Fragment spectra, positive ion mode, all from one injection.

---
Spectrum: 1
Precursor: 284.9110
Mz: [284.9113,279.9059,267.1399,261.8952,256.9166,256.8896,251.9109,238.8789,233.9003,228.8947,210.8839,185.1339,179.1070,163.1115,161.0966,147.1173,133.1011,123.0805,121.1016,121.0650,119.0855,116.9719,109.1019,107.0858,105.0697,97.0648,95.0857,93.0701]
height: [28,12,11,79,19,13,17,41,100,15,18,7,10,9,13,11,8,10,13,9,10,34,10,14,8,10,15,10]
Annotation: Reads as inorganic or metal-containing ion. Retention time: 13.0 min.

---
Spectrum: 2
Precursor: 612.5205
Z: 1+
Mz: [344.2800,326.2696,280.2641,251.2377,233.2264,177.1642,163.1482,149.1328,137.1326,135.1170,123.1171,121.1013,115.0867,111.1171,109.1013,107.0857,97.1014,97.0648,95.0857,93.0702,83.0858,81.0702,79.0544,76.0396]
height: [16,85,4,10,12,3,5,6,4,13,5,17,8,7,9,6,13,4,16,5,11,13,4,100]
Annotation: Likely CC(C)CCCCCCCCCCCC(O)CC(=O)OC(CCCCCCCCCCCC(C)C)CC(=O)NCC(=O)O or a close isomer (C36H69NO6, [M+H]+). Retention time: 12.9 min.
Ranked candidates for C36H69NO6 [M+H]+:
CC(C)CCCCCCCCCCCC(O)CC(=O)OC(CCCCCCCCCCCC(C)C)CC(=O)NCC(=O)O: 0.71
not listed: 0.29
Peaks:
344.2800 = C19H38NO4+
326.2696 = C19H36NO3+
251.2377 = C17H31O+
233.2264 = C17H29+
163.1482 = C12H19+
149.1328 = C11H17+
137.1326 = C10H17+
135.1170 = C10H15+
123.1171 = C9H15+
121.1013 = C9H13+
111.1171 = C8H15+
109.1013 = C8H13+
107.0857 = C8H11+
97.1014 = C7H13+
95.0857 = C7H11+
93.0702 = C7H9+
83.0858 = C6H11+
81.0702 = C6H9+
76.0396 = C2H6NO2+

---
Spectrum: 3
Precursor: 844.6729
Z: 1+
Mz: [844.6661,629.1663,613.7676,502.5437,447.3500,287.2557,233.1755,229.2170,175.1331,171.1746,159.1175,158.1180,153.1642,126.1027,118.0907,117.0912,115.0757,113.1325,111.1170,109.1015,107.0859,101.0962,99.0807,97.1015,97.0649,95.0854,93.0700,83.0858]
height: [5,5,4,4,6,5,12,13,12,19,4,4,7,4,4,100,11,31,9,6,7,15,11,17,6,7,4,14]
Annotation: Ion C44H94NO13+, likely [M+NH4]+ of C44H90O13; structure open. Retention time: 12.7 min.
Ranked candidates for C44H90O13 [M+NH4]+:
CCCCCCCCOCC(C)OCC(C)OCC(C)OCC(C)OCC(C)OCC(C)OCC(C)OCC(C)OCC(C)OCC(C)OCC(C)OCC(C)O (in silico): 0.12
not listed: 0.88
Peaks:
844.6661 = precursor
233.1755 = C12H25O4+
229.2170 = C14H29O2+
175.1331 = C9H19O3+
171.1746 = C11H23O+
158.1180 = C8H16NO2+
153.1642 = C11H21+
117.0912 = C6H13O2+
115.0757 = C6H11O2+
113.1325 = C8H17+
111.1170 = C8H15+
109.1015 = C8H13+
107.0859 = C8H11+
101.0962 = C6H13O+
99.0807 = C6H11O+
97.1015 = C7H13+
97.0649 = C6H9O+
95.0854 = C7H11+
83.0858 = C6H11+

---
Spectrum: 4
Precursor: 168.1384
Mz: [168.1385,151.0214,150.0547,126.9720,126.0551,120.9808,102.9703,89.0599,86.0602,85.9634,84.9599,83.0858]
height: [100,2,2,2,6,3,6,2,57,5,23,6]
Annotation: Ion C10H18NO+, likely [M+H]+ of C10H17NO; structure open. Retention time: 14.9 min.
Ranked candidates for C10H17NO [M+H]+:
1-Cyclohexylpyrrolidin-2-one, O=C1CCCN1C1CCCCC1: 0.12
not listed: 0.88
Peaks:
168.1385 = precursor
86.0602 = C4H8NO+ loss of C6H10
83.0858 = C6H11+ loss of C4H7NO

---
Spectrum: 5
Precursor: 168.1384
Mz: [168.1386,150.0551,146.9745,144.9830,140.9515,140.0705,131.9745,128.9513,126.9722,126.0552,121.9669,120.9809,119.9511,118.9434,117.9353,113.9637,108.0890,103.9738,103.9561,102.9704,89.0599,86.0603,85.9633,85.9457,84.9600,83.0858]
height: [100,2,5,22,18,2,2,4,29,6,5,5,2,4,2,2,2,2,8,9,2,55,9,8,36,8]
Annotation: Ion C10H18NO+, likely [M+H]+ of C10H17NO; structure open. Retention time: 13.4 min.

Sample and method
Source given for the study: environmental samples
MS platform: Q Exactive
Material: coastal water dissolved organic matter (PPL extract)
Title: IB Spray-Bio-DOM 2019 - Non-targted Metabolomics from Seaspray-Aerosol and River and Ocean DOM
